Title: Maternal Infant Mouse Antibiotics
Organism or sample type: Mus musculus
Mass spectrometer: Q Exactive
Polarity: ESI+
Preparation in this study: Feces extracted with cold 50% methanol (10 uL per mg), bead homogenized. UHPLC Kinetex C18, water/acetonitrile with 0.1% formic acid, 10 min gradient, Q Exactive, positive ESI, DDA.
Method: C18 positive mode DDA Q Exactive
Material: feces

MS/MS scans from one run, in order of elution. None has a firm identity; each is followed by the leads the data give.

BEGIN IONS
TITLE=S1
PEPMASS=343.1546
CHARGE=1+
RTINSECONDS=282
60.045 4
62.061 6
72.081 7
81.070 3
91.054 2
95.086 4 C7H11+
105.034 68 C7H5O+
106.037 5
109.101 3
121.101 3
163.076 100 C10H11O2+
164.079 11
326.306 12
327.309 3
END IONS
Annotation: [M+H]+ of C20H22O5; best candidate, uncertain: Di(propylene glycol) dibenzoate, CC(COCC(C)OC(=O)c1ccccc1)OC(=O)c1ccccc1. Class: Benzene and substituted derivatives.
Possible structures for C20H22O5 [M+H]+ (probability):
- Di(propylene glycol) dibenzoate, CC(COCC(C)OC(=O)c1ccccc1)OC(=O)c1ccccc1: 0.59
- 2-(2-benzoyloxypropoxy)propyl benzoate, CC(COC(=O)c1ccccc1)OCC(C)OC(=O)c1ccccc1: 0.11
- 3-(3-benzoyloxypropoxy)propyl benzoate, O=C(OCCCOCCCOC(=O)c1ccccc1)c1ccccc1: 0.10
- 2-(1-benzoyloxypropan-2-yloxy)propyl benzoate, CC(COC(=O)c1ccccc1)OC(C)COC(=O)c1ccccc1: 0.09
- not listed: 0.11

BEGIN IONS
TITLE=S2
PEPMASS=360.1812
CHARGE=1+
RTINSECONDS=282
60.045 3
67.055 1
81.070 1
91.054 1
95.086 2
105.034 41 C7H5O+
106.037 2
109.101 2
126.022 3
163.076 100 C10H11O2+
164.079 12
344.317 2
END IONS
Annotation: [M+NH4]+ of C20H22O5; best candidate, uncertain: Di(propylene glycol) dibenzoate, CC(COCC(C)OC(=O)c1ccccc1)OC(=O)c1ccccc1. Class: Benzene and substituted derivatives.
Possible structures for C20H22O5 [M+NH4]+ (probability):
- Di(propylene glycol) dibenzoate, CC(COCC(C)OC(=O)c1ccccc1)OC(=O)c1ccccc1: 0.63
- 2-(2-benzoyloxypropoxy)propyl benzoate, CC(COC(=O)c1ccccc1)OCC(C)OC(=O)c1ccccc1: 0.14
- 2-(1-benzoyloxypropan-2-yloxy)propyl benzoate, CC(COC(=O)c1ccccc1)OC(C)COC(=O)c1ccccc1: 0.06
- 3-(3-benzoyloxypropoxy)propyl benzoate, O=C(OCCCOCCCOC(=O)c1ccccc1)c1ccccc1: 0.04
- not listed: 0.13

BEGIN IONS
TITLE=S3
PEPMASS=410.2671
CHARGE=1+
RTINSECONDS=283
69.070 13 C5H9+
81.070 10 C6H9+
83.086 9 C6H11+
84.081 24 C5H10N+
95.086 10 C7H11+
114.092 8 C6H12NO+
129.102 8
131.118 11
155.011 9 C3H8O5P+
238.253 100 C16H32N+
239.257 22
256.264 51 C16H34NO+
392.257 16 C19H39NO5P+
410.267 17 C19H41NO6P+ (precursor)
END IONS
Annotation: Likely the lipid LPE O-14:1 (C19H40NO6P, [M+H]+).

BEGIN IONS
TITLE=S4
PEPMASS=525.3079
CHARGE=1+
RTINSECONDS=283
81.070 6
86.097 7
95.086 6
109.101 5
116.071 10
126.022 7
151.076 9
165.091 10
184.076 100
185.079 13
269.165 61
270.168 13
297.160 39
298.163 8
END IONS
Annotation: Ranked ion formulas (unconfirmed): C29H41N4O5+ 0.28. Fragments with one fitting formula: 165.091 C10H13O2+, 151.076 C9H11O2+, 116.071 C5H10NO2+, 95.086 C7H11+, 86.097 C5H12N+, 81.070 C6H9+.

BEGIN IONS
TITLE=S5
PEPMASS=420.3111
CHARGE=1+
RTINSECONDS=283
60.081 26 C3H10N+
67.055 17 C5H7+
69.070 7 C5H9+
79.055 11 C6H7+
81.070 22 C6H9+
85.029 100 C4H5O2+
93.070 16 C7H9+
95.086 16 C7H11+
107.086 12 C8H11+
109.101 8 C8H13+
121.101 11 C9H13+
135.117 7 C10H15+
144.102 9 C7H14NO2+
420.311 42 C25H42NO4+ (precursor)
END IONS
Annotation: The ion is C25H42NO4+. Class: Fatty Acyls.

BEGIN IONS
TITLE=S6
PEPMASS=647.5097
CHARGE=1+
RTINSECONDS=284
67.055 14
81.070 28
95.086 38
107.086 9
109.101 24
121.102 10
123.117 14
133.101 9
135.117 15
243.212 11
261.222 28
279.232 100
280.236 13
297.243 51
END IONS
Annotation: Ranked ion formulas (unconfirmed): C36H71O9+ 0.77. If right, neutral C36H70O9, [M+H]+. Under C36H71O9+: main product ions: 297.243 C18H33O3+, 279.232 C18H31O2+, 261.222 C18H29O+, 243.212 C18H27+, 135.117 C10H15+, 133.101 C10H13+, 123.117 C9H15+, 121.102 C9H13+, 109.101 C8H13+, 107.086 C8H11+, 95.086 C7H11+, 81.070 C6H9+, 67.055 C5H7+.

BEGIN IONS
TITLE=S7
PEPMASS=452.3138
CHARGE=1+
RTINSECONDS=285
60.081 5 C3H10N+
81.070 4 C6H9+
86.097 42 C5H12N+
95.086 4
104.107 100 C5H14NO+
105.111 4
109.101 4
125.000 25 C2H6O4P+
181.026 17 C5H10O5P+
184.074 29 C5H15NO4P+
240.100 10 C8H19NO5P+
311.258 4
321.299 5
452.314 30 C22H47NO6P+ (precursor)
END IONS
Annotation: C22H47NO6P+; most likely C22H46NO6P as [M+H]+. No structure assigned. Class: Glycerophospholipids.

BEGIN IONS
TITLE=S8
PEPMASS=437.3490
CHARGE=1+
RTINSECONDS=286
67.055 11 C5H7+
70.066 39 C4H8N+
81.070 16 C6H9+
95.086 16 C7H11+
109.102 11 C8H13+
112.087 19 C5H10N3+
115.087 15 C5H11N2O+
116.071 26 C5H10NO2+
149.096 13 C10H13O+
155.011 13
158.093 53 C6H12N3O2+
175.119 26 C6H15N4O2+
285.243 27 C17H33O3+
437.349 100 C24H45N4O3+ (precursor)
END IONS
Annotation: Tentatively the lipid FA 18:2 amide of arginine (C24H44N4O3, [M+H]+).

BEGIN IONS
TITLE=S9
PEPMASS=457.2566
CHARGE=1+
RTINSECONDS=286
57.070 13 C4H9+
60.081 14
71.086 12 C5H11+
81.070 15 C6H9+
85.029 64 C4H5O2+
95.086 16 C7H11+
109.101 13 C8H13+
149.096 8 C10H13O+
155.011 12 C3H8O5P+
285.243 100 C17H33O3+
286.246 17
301.238 10 C17H33O4+
415.283 21
416.286 11
END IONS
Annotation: Tentatively the lipid LPG 14:0 (C20H41O9P, [M+H]+).

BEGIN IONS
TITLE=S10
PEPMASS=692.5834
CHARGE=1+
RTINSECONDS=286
56.050 2
67.055 2
69.070 2
81.070 2
83.086 2
95.086 3
109.101 2
121.101 1
252.269 8 C17H34N+
264.269 5 C18H34N+
282.280 100 C18H36NO+
283.283 18
300.290 12 C18H38NO2+
301.294 2
END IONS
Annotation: Ion formula probably C42H78NO6+. This scan alone may not settle the call.

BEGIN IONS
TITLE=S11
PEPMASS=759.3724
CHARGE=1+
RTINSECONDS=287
81.070 3
86.097 4
89.060 3
91.891 5
95.086 6 C7H11+
109.101 7 C8H13+
126.022 23
133.086 3
165.091 100 C10H13O2+
184.074 22
279.233 4
282.279 6 C18H36NO+
297.242 3
416.283 11
END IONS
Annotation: Ion formula probably C40H51N6O9+.

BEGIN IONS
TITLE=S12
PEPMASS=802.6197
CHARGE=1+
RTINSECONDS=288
81.070 4
135.117 4 C10H15+
175.148 3
195.138 5 C12H19O2+
215.180 5 C16H23+
221.154 4 C14H21O2+
243.211 4
321.258 4 C24H33+
339.269 13 C24H35O+
357.279 100 C24H37O2+
358.283 24
375.290 6 C24H39O3+
410.326 5 C24H44NO4+
413.267 5
END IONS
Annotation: [2M+NH4]+ of C24H40O4; a weak lead is ChenoDeoxyCholic acid, CC(CCC(=O)O)C1CCC2C3C(O)CC4CC(O)CCC4(C)C3CCC12C or something close to it. Class: Steroids and steroid derivatives. This ion alone may not settle the call.

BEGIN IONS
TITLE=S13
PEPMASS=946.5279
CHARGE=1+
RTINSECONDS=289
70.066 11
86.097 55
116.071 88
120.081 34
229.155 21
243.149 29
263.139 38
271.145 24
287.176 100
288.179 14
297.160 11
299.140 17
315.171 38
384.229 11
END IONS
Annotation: Fragments with one fitting formula: 120.081 C8H10N+, 116.071 C5H10NO2+, 86.097 C5H12N+, 70.066 C4H8N+.

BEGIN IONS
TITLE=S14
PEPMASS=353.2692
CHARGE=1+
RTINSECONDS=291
67.055 59 C5H7+
79.055 30 C6H7+
81.070 93 C6H9+
93.070 51 C7H9+
95.086 86 C7H11+
107.086 44 C8H11+
109.101 41 C8H13+
121.101 50 C9H13+
135.117 45 C10H15+
149.133 39 C11H17+
163.148 32 C12H19+
173.133 29 C13H17+
243.211 53 C18H27+
261.222 100 C18H29O+
END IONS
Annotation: Tentatively the lipid MG 18:3 (C21H36O4, [M+H]+).

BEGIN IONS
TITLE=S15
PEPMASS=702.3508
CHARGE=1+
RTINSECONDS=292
59.050 15 C3H7O+
89.060 19
91.892 12
109.037 10 C3H6N2NaO+
152.056 100 C4H10NO5+
184.046 13 C4H10NO7+
184.073 19 C10H11NNaO+
248.101 24 C10H15N3NaO3+
249.109 12 C9H17N2O6+
281.099 17 C9H17N2O8+
293.122 25 C11H18N4NaO4+
335.133 63
336.136 11
464.176 8
END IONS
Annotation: C33H53N5NaO8S+; most likely C33H53N5O8S as [M+Na]+. No structure assigned. This scan alone may not settle the call.

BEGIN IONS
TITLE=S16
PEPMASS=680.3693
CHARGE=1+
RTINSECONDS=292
70.066 100 C4H8N+
81.070 11 C6H9+
89.060 11
95.086 7 C7H11+
127.087 11 C6H11N2O+
133.086 6
157.097 22 C7H13N2O2+
176.038 6 C6H10NO3S+
185.092 10 C8H13N2O3+
197.081 14 C10H13O4+
242.114 6 C10H16N3O4+
299.139 15
313.151 8 C13H21N4O5+
315.134 7
END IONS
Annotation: Ion formula probably C33H54N5O8S+. This ion alone may not settle the call.

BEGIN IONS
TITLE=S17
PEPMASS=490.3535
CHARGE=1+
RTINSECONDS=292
60.081 14 C3H10N+
67.055 23 C5H7+
79.054 14 C6H7+
81.070 36 C6H9+
85.029 100 C4H5O2+
93.070 19 C7H9+
95.086 35 C7H11+
109.101 17 C8H13+
121.101 15 C9H13+
143.107 21 C8H15O2+
149.096 31 C10H13O+
165.092 21 C10H13O2+
189.128 24 C13H17O+
490.354 20 C29H48NO5+ (precursor)
END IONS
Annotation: Tentatively the lipid CAR 22:5;O (C29H47NO5, [M+H]+).

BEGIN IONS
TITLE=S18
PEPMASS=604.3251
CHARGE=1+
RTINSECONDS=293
72.081 3
86.097 1
104.107 6 C5H14NO+
165.091 3
214.048 100 C10H9NNaO3+
215.051 11
368.296 1
413.267 10 C24H38NaO4+
414.270 2
604.326 4 C34H47NNaO7+ (precursor)
END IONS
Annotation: C34H47NNaO7+; most likely C34H47NO7 as [M+Na]+. No structure assigned.
Possible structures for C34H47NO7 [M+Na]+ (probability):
- CC(CCC(=O)O)C1CCC2C3C(O)CC4CC(OC(=O)CC5C(=O)Nc6ccccc65)CCC4(C)C3CC(O)C12C (in silico): 0.17
- not listed: 0.83

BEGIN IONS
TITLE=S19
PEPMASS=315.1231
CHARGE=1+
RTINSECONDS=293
105.034 15 C7H5O+ benzoyl
149.060 100 C9H9O2+ (piece *CCOC(=O)c1ccccc1)
150.063 10
END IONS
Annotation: [M+H]+ of C18H18O5, probably Diethylene glycol dibenzoate, O=C(OCCOCCOC(=O)c1ccccc1)c1ccccc1.
Possible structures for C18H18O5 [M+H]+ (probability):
- Diethylene glycol dibenzoate, O=C(OCCOCCOC(=O)c1ccccc1)c1ccccc1: 0.84
- not listed: 0.16

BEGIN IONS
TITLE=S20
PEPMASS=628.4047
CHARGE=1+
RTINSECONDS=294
81.070 7 C6H9+
95.086 12 C7H11+
104.107 11
123.117 8 C9H15+
137.060 100 C8H9O2+
138.063 9
161.060 14 C10H9O2+
163.076 8 C10H11O2+
177.091 12 C11H13O2+
191.107 8 C12H15O2+
192.066 21 C10H10NO3+
233.081 14 C13H13O4+
277.071 11 C14H13O6+
417.336 16 C27H45O3+
END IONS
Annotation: Ion formula probably C33H58NO10+.

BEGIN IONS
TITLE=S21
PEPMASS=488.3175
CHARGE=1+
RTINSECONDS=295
57.070 10 C4H9+
67.055 10 C5H7+
71.086 12 C5H11+
81.070 20 C6H9+
83.086 9 C6H11+
86.097 14 C5H12N+
95.086 25 C7H11+
109.101 17 C8H13+
121.101 9 C9H13+
132.102 15 C6H14NO2+
155.011 9
299.259 100 C18H35O3+
300.262 21
488.317 41 C27H47NNaO3S+ (precursor)
END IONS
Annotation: [M+Na]+ of C27H47NO3S; a weak lead is CSCCNC(=O)CCC(C)C1CCC2C3CCC4CC(O)CCC4(C)C3CC(O)C12C or something close to it. Class: Steroids and steroid derivatives. This ion alone may not settle the call.

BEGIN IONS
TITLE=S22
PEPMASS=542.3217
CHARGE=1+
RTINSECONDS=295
60.081 1
67.055 1
71.073 1
81.070 1
86.097 16 C5H12N+
95.086 1
104.107 100 C5H14NO+
105.111 4
146.982 13 C2H5NaO4P+
184.074 1
337.274 2
483.249 9 C23H41NaO7P+
484.252 2
542.323 2 C26H50NNaO7P+ (precursor)
END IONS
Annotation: C26H50NNaO7P+; most likely C26H50NO7P as [M+Na]+. No structure assigned. Class: Glycerophospholipids.

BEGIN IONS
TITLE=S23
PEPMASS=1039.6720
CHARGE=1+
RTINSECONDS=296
60.081 6 C3H10N+
71.073 1
86.097 16 C5H12N+
104.107 100 C5H14NO+
105.111 4
125.000 6 C2H6O4P+
184.074 82 C5H15NO4P+
185.077 4
502.330 1
520.340 7
521.344 2
END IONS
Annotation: Ion formula probably C52H101N2O14P2+. Class: Glycerophospholipids.

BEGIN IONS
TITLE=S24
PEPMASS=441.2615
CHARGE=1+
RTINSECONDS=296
57.034 5 C3H5O+
57.070 5 C4H9+
60.081 6
69.070 10 C5H9+
81.070 7 C6H9+
83.086 9 C6H11+
85.029 29 C4H5O2+
95.086 8 C7H11+
97.101 9 C7H13+
98.984 41 H4O4P+
121.101 7 C9H13+
155.011 100 C3H8O5P+
173.021 12 C3H10O6P+
229.048 12 C6H14O7P+
END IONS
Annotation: Tentatively the lipid LPG O-14:1 (C20H41O8P, [M+H]+).

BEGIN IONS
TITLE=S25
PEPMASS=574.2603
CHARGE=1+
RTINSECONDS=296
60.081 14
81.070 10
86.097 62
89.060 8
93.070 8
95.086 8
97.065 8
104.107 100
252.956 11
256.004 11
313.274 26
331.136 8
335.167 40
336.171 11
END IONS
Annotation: Fragments with one fitting formula: 104.107 C5H14NO+, 97.065 C6H9O+, 95.086 C7H11+, 93.070 C7H9+, 89.060 C4H9O2+, 86.097 C5H12N+, 81.070 C6H9+, 60.081 C3H10N+.

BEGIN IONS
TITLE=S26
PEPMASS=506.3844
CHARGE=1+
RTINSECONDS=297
81.070 11 C6H9+
86.097 80 C5H12N+
95.086 12 C7H11+
107.086 13 C8H11+
132.102 100 C6H14NO2+
135.117 14 C10H15+
184.074 11 C9H12O4+•
214.144 11 C11H20NO3+
215.180 15 C16H23+
264.269 17 C18H34N+
321.258 20
339.269 26
470.364 29 C30H48NO3+
471.366 12
END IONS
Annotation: Likely leucinodeoxycholic acid, CC(C)CC(NC(=O)CCC(C)C1CCC2C3CCC4CC(O)CCC4(C)C3CC(O)C12C)C(=O)O or a close isomer (C30H51NO5, [M+H]+). Class: Steroids and steroid derivatives.
Possible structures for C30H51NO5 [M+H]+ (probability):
- leucinodeoxycholic acid, CC(C)CC(NC(=O)CCC(C)C1CCC2C3CCC4CC(O)CCC4(C)C3CC(O)C12C)C(=O)O: 0.72
- Ile-DCA, CCC(C)C(NC(=O)CCC(C)C1CCC2C3CCC4CC(O)CCC4(C)C3CC(O)C12C)C(=O)O: 0.03
- not listed: 0.25

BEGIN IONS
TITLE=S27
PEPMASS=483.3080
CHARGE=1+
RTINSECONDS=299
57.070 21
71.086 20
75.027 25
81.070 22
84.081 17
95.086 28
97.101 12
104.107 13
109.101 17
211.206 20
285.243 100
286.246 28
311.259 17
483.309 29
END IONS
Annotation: Ranked ion formulas (unconfirmed): C25H43N2O7+ 0.15. Fragments with one fitting formula: 109.101 C8H13+, 104.107 C5H14NO+, 97.101 C7H13+, 95.086 C7H11+, 84.081 C5H10N+, 81.070 C6H9+, 71.086 C5H11+, 57.070 C4H9+.

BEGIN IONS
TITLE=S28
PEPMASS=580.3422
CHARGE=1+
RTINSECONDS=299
76.022 67 C2H6NS+
81.070 76 C6H9+
93.070 18 C7H9+
95.086 39 C7H11+
104.107 20 C5H14NO+
109.101 21 C8H13+
116.017 17 C4H6NOS+
121.101 21 C9H13+
144.012 21 C5H6NO2S+
149.133 17 C11H17+
162.022 95 C5H8NO3S+
179.049 100
233.059 17
308.091 19
END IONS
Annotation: C30H50N3O6S+; most likely C30H49N3O6S as [M+H]+. No structure assigned. Class: Carboxylic acids and derivatives.
Possible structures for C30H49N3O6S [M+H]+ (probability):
- CC(C)=CCCC(C)=CCCC(C)=CCCC(C)=CCSCC(NC(=O)CCC(N)C(=O)O)C(=O)NCC(=O)O: 0.47
- CC(C)=CCCC(C)=CCCC(C)=CCCC(C)=CCNC(CCC(=O)NC(CS)C(=O)NCC(=O)O)C(=O)O: 0.14
- not listed: 0.39

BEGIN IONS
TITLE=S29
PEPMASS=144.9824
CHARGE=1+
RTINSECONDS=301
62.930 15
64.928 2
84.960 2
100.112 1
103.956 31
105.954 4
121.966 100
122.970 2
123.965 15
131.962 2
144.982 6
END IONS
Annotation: Likely inorganic or metal-containing ion.
